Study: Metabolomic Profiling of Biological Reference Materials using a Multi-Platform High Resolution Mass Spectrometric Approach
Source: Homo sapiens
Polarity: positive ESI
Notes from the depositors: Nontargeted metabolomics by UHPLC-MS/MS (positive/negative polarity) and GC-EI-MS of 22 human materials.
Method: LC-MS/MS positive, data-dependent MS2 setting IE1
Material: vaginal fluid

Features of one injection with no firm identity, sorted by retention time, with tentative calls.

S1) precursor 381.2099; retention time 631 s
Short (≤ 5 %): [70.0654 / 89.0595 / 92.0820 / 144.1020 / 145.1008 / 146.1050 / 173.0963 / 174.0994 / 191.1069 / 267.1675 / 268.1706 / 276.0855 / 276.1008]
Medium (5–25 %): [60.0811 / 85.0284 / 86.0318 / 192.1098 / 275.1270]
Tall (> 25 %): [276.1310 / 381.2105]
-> Small ions: 85.0284 C4H5O2+, 60.0811 C3H10N+.

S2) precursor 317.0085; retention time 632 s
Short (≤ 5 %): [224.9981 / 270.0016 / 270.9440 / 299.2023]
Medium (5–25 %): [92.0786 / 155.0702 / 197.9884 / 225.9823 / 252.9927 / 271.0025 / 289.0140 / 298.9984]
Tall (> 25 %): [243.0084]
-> C12H11Cl2N2O4+; most likely C12H10Cl2N2O4 as [M+H]+. No structure assigned. (p = 0.78).
Peaks:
- 155.0702 C8H11O3+ loss of C4Cl2N2O
- 224.9981 C10H7Cl2N2+ loss of C2H4O4
- 225.9823 C10H6Cl2NO+ loss of C2H5NO3
- 243.0084 C10H9Cl2N2O+ loss of C2H2O3
- 252.9927 C11H7Cl2N2O+ loss of CH2O2 + H2O
- 271.0025 C11H9Cl2N2O2+ loss of CH2O2
- 289.0140 C11H11Cl2N2O3+ loss of CO
- 298.9984 C12H9Cl2N2O3+ loss of H2O

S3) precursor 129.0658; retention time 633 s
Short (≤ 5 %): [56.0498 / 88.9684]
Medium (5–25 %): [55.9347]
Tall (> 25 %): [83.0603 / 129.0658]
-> C5H9N2O2+; most likely C5H8N2O2 as [M+H]+. No structure assigned. Likely class: Carboxylic acids and derivatives. (p = 0.87).
Peaks:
- 83.0603 C4H7N2+ loss of CH2O2
- 129.0658 C5H9N2O2+ (precursor)
Structure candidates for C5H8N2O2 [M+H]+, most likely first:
- 1,4,5,6-tetrahydropyridazine-6-carboxylic acid, O=C(O)C1CCC=NN1 (9%)
- 3-methyl-4,5-dihydro-1H-pyrazole-5-carboxylic acid, CC1=NNC(C(=O)O)C1 (8%)
- 1,2,5,6-tetrahydropyrimidine-6-carboxylic acid, O=C(O)C1CC=NCN1 (7%)
- 2-Amino-4-cyanobutanoic acid, N#CCCC(N)C(=O)O (6%)
- other (70%)

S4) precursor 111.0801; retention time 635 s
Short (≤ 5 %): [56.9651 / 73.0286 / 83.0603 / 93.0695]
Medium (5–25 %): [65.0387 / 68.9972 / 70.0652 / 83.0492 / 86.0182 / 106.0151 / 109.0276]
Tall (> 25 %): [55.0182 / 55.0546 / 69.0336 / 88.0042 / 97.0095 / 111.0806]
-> Tentative composition C7H11O+.

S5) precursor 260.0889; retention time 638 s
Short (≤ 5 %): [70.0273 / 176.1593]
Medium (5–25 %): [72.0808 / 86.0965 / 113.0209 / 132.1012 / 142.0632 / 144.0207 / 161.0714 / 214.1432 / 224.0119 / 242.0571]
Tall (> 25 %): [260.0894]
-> Tentative composition C12H15NNaO4+. (p = 0.80).
Peaks:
- 70.0273 CH5NNaO+ loss of C11H10O3
- 72.0808 C4H10N+ loss of C8H5NaO4
- 86.0965 C5H12N+ loss of C7H3NaO4
- 113.0209 C3H6NaO3+ loss of C9H9NO
- 142.0632 C8H9NNa+ loss of C4H6O4
- 260.0894 C12H15NNaO4+ (precursor)
Structure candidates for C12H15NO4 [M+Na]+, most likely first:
- phenylacetylthreonine, CC(O)C(NC(=O)Cc1ccccc1)C(=O)O (15%)
- other (85%)

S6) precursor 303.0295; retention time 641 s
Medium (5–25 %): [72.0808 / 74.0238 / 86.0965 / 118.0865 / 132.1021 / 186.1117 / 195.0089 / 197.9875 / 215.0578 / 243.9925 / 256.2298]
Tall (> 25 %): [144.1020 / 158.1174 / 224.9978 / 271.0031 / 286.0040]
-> Tentative composition C12H13Cl2N2O3+. (p = 0.81).
Peaks:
- 72.0808 C4H10N+
- 74.0238 C2H4NO2+
- 195.0089 C6H9Cl2N2O+ loss of C6H4O2
- 197.9875 C9H6Cl2N+ loss of C3H7NO3
- 215.0578 C9H12ClN2O2+ loss of C3HClO
- 224.9978 C10H7Cl2N2+ loss of C2H6O3
- 243.9925 C10H8Cl2NO2+ loss of C2H5NO
- 271.0031 C11H9Cl2N2O2+ loss of CH4O
- 286.0040 C12H10Cl2NO3+ loss of NH3

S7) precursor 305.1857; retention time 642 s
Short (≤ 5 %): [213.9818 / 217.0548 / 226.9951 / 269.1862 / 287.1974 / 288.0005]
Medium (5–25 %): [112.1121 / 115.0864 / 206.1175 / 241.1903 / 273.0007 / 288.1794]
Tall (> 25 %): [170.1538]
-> C17H25N2O3+; most likely C17H24N2O3 as [M+H]+. No structure assigned. (p = 0.74).
Peaks:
- 112.1121 C7H14N+ loss of C10H11NO3
- 115.0864 C5H11N2O+ loss of C12H14O2
- 170.1538 C10H20NO+ loss of C7H5NO2
- 206.1175 C12H16NO2+ loss of C5H9NO

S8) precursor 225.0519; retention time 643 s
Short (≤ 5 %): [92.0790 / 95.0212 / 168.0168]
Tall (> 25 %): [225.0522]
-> The ion is C12H10NaO3+. This ion alone may not settle the call.
